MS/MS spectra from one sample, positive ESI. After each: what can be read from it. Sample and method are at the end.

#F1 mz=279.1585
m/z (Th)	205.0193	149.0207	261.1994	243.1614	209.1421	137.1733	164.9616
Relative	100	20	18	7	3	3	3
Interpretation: The ion is C16H23O4+. A better scan would help confirm this. Much of the strong signal is not assigned to this ion. It comes off at 9.3 min.

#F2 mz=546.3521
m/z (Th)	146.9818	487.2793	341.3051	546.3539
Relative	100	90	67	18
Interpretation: Likely the lipid LPC 18:0 (C26H54NO7P, [M+Na]+). It comes off at 8.8 min.
Peak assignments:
- 146.9818 C2H5NaO4P+
- 341.3051 C21H41O3+
- 487.2793 C23H45NaO7P+ (C3H9N lost)
- 546.3539 C26H54NNaO7P+ precursor

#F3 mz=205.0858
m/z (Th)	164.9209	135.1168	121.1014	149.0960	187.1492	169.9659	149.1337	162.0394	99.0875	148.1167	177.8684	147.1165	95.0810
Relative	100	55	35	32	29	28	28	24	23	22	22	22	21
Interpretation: The ion is C12H13O3+. A better scan would help confirm this. It comes off at 9.5 min.

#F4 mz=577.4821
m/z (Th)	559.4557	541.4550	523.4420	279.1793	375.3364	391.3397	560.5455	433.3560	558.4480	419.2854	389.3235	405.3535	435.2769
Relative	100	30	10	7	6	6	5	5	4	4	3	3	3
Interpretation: Ion formula probably C36H65O5+. Much of the strong signal is not assigned to this ion. It comes off at 8.6 min.

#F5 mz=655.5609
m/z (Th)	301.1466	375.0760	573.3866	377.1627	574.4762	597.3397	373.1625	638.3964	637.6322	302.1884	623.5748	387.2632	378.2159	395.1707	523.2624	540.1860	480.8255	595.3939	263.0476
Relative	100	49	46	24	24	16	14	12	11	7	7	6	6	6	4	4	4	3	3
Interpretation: Ion formula probably C38H75N2O6+. A better scan would help confirm this. It comes off at 9.0 min.

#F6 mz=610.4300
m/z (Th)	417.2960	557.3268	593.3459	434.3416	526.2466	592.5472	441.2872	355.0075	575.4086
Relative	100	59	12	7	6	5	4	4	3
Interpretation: The ion is C34H60NO8+. A better scan would help confirm this. It comes off at 9.6 min.

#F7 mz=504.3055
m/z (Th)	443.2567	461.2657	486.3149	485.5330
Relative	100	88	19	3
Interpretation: Ion formula probably C23H48NNaO7P+. It comes off at 9.5 min.

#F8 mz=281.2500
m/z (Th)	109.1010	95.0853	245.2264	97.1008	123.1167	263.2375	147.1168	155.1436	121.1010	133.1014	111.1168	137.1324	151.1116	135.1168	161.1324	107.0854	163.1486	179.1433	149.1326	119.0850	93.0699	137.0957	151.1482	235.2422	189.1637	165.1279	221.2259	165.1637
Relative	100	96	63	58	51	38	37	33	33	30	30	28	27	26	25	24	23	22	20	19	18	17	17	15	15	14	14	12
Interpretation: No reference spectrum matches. No confident formula. By mass alone: 165.1279 C11H17O+. It comes off at 9.1 min.

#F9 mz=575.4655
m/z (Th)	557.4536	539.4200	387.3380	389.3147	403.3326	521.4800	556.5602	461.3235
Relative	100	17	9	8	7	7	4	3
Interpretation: The ion is C36H63O5+. A better scan would help confirm this. It comes off at 8.9 min.

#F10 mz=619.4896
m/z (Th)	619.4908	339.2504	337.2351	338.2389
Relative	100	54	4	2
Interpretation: Ion formula probably C36H68NaO6+. It comes off at 8.8 min.
Peak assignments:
- 337.2351 C18H34NaO4+
- 339.2504 C18H36NaO4+
- 619.4908 C36H68NaO6+ precursor

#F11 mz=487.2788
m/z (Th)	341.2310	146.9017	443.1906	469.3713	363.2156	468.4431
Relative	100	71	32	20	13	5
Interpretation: Ion formula probably C23H45NaO7P+. A better scan would help confirm this. It comes off at 9.2 min.

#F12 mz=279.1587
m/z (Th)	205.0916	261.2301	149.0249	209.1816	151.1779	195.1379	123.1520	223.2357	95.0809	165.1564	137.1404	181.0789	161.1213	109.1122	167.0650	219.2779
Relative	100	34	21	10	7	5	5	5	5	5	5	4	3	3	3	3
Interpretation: Ion formula probably C16H23O4+. Much of the strong signal is not assigned to this ion. It comes off at 8.6 min.

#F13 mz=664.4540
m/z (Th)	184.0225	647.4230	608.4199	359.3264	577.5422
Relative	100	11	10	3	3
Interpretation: Ion formula probably C34H67NO9P+. A better scan would help confirm this. It comes off at 9.4 min.

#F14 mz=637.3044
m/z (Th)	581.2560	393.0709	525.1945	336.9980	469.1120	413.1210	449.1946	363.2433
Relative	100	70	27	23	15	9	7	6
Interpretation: Ion formula probably C33H51O8P2+. A better scan would help confirm this. It comes off at 9.7 min.

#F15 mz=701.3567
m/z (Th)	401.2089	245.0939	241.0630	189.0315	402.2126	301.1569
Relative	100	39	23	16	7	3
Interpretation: Ion formula probably C35H59O10P2+. It comes off at 8.6 min.
Peak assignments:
- 189.0315 C7H10O4P+
- 241.0630 C11H14O4P+
- 245.0939 C11H18O4P+
- 401.2089 C20H34O6P+

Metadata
Organism or sample type: Homo sapiens
Instrument: LTQ Velos ETD
Sample: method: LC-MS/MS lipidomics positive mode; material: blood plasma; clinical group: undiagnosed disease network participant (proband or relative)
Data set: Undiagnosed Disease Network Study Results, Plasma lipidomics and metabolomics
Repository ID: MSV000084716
